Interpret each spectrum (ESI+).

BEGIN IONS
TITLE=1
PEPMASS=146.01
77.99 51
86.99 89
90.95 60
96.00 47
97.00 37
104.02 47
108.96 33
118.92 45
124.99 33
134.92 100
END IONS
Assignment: Reads as inorganic or metal-containing ion. A better scan would help confirm this. Confidence 0.76. RT 1.8 min.

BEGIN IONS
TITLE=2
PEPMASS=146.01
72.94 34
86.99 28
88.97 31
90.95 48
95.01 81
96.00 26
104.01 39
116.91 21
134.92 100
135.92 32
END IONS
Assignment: Reads as inorganic or metal-containing ion. A better scan would help confirm this. Confidence 0.78. RT 2.1 min.

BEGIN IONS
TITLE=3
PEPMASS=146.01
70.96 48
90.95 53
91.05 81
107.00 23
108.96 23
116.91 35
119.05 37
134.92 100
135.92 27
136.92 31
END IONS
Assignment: Reads as inorganic or metal-containing ion. A better scan would help confirm this. Confidence 0.62. RT 2.3 min.

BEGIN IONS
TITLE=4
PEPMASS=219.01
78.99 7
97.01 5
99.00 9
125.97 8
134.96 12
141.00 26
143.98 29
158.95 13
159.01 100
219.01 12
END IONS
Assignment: Reads as inorganic or metal-containing ion. A better scan would help confirm this. Confidence 0.65. RT 1.3 min.

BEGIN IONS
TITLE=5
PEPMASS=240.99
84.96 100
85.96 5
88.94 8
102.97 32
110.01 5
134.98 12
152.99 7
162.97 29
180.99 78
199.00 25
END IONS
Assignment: Reads as inorganic or metal-containing ion. Confidence 0.80. RT 1.6 min.

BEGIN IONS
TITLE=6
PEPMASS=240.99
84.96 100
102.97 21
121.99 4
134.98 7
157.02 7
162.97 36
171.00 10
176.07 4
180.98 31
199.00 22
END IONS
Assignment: Reads as inorganic or metal-containing ion. Confidence 0.80. RT 2.2 min.

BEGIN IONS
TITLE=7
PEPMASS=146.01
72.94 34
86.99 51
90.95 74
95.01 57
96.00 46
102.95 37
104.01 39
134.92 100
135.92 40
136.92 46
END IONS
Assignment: Reads as inorganic or metal-containing ion. A better scan would help confirm this. Confidence 0.78. RT 1.3 min.

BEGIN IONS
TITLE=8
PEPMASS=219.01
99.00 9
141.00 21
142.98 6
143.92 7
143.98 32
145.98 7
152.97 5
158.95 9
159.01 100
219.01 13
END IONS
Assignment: Reads as inorganic or metal-containing ion. A better scan would help confirm this. Confidence 0.69. RT 1.4 min.

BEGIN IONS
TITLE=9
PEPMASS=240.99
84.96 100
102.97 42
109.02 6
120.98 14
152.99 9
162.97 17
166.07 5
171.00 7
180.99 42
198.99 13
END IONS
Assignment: Reads as inorganic or metal-containing ion. Confidence 0.80. RT 2.1 min.

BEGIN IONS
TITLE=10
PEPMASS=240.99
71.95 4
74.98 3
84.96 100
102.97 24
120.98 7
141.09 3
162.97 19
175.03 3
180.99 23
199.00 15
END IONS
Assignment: Reads as inorganic or metal-containing ion. Confidence 0.80. RT 2.8 min.

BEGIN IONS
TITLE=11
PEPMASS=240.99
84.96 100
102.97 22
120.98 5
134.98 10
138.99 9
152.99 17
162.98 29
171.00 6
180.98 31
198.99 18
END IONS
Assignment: Reads as inorganic or metal-containing ion. Confidence 0.80. RT 2.2 min.

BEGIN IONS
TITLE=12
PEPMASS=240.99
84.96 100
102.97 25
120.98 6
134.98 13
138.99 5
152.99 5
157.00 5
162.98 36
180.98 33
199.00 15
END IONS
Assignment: Reads as inorganic or metal-containing ion. Confidence 0.80. RT 2.4 min.

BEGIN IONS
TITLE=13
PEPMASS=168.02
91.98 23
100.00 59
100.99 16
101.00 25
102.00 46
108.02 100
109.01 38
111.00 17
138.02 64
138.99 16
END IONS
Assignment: Probably not a sample metabolite as such: magnesium adduct ion, MgC5H8N2OS+. Confidence 0.67. RT 2.0 min.

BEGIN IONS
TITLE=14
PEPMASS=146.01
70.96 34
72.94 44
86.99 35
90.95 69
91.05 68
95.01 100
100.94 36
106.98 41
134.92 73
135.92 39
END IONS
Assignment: Reads as inorganic or metal-containing ion. A better scan would help confirm this. Confidence 0.68. RT 2.3 min.

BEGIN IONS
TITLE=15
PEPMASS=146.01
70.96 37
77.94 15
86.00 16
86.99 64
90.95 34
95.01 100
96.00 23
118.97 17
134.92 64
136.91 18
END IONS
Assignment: Reads as inorganic or metal-containing ion. A better scan would help confirm this. Confidence 0.68. RT 2.5 min.

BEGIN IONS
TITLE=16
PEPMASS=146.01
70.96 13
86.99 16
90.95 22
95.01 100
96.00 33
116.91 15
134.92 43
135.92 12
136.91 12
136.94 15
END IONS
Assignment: Reads as inorganic or metal-containing ion. A better scan would help confirm this. Confidence 0.64. RT 1.5 min.

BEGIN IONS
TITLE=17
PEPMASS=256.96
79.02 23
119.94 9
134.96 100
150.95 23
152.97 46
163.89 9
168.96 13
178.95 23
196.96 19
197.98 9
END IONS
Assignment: Reads as inorganic or metal-containing ion. Confidence 0.80. RT 2.5 min.

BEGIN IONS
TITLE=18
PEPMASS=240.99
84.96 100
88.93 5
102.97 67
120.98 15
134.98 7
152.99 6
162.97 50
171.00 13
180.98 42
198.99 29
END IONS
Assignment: Reads as inorganic or metal-containing ion. Confidence 0.80. RT 1.4 min.

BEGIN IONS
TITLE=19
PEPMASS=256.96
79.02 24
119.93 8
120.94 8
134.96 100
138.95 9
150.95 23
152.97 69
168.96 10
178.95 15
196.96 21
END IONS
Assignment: Reads as inorganic or metal-containing ion. Confidence 0.80. RT 1.4 min.

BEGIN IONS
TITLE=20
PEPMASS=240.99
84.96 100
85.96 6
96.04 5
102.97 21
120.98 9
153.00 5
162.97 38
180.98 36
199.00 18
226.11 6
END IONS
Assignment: Reads as inorganic or metal-containing ion. Confidence 0.80. RT 1.9 min.

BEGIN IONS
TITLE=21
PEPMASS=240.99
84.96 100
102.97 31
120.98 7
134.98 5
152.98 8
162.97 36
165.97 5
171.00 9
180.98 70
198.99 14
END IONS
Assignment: Reads as inorganic or metal-containing ion. Confidence 0.80. RT 1.7 min.

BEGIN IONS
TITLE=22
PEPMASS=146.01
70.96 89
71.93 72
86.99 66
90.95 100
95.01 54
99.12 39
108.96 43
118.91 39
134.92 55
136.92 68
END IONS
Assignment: Reads as inorganic or metal-containing ion. A better scan would help confirm this. Confidence 0.70. RT 1.8 min.

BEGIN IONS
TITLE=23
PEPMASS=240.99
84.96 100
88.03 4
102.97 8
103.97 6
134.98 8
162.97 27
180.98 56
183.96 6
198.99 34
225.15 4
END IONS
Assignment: Reads as inorganic or metal-containing ion. Confidence 0.80. RT 1.6 min.

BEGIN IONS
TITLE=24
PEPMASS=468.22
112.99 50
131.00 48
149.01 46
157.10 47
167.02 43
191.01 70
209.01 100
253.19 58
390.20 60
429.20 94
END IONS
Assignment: Composition C25H35KNO5+; not identified further. This ion alone may not settle the call. RT 3.2 min.

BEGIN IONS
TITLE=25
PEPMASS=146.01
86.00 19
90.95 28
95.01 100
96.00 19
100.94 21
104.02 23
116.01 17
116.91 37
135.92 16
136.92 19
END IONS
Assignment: Reads as inorganic or metal-containing ion. A better scan would help confirm this. Confidence 0.76. RT 1.5 min.

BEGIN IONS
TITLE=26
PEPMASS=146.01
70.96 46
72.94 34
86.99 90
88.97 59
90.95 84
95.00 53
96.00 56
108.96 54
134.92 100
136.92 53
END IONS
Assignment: Reads as inorganic or metal-containing ion. A better scan would help confirm this. Confidence 0.77. RT 2.1 min.

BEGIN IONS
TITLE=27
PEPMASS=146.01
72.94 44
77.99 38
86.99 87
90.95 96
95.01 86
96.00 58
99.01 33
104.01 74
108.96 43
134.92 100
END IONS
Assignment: Reads as inorganic or metal-containing ion. A better scan would help confirm this. Confidence 0.69. RT 2.6 min.

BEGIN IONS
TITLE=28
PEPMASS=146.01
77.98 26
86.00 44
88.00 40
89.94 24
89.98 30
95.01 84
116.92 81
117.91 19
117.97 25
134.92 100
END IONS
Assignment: Reads as inorganic or metal-containing ion. A better scan would help confirm this. Confidence 0.62. RT 3.1 min.

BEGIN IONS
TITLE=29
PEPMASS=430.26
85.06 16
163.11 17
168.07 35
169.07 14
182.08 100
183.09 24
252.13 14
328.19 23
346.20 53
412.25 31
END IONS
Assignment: C25H36NO5+; most likely C25H35NO5 as [M+H]+. No structure assigned. A better scan would help confirm this. Confidence 0.75. RT 3.2 min.

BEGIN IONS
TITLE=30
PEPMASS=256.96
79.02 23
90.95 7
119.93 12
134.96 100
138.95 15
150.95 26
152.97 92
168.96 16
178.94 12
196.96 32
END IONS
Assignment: Reads as inorganic or metal-containing ion. Confidence 0.80. RT 1.9 min.

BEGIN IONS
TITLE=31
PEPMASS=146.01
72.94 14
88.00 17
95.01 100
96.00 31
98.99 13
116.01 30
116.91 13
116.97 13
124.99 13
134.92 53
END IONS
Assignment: Reads as inorganic or metal-containing ion. A better scan would help confirm this. Confidence 0.75. RT 2.8 min.

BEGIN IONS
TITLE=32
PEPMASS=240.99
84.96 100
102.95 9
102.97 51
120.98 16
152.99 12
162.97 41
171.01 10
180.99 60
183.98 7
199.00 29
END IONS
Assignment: Reads as inorganic or metal-containing ion. Confidence 0.80. RT 3.0 min.

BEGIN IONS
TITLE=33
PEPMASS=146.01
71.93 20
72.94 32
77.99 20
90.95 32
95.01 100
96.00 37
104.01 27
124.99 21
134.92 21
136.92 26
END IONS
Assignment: Reads as inorganic or metal-containing ion. A better scan would help confirm this. Confidence 0.77. RT 1.8 min.

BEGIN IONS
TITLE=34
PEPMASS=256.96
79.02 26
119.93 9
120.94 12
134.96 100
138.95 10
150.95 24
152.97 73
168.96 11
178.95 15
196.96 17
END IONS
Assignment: Reads as inorganic or metal-containing ion. Confidence 0.80. RT 1.6 min.

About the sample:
MS platform: Maxis II HD Bruker q-TOF
Study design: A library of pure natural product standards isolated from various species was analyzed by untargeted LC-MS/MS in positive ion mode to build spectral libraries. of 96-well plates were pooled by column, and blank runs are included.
Run type: standard
Study: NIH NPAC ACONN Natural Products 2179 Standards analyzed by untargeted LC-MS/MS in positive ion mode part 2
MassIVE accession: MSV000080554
